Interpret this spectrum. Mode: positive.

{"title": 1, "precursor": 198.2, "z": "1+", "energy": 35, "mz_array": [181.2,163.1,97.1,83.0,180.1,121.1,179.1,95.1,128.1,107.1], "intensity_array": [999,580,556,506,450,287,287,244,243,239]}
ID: Tentative composition C12H24NO+. This spectrum alone may not be enough to confirm it. RT = 7.9 min
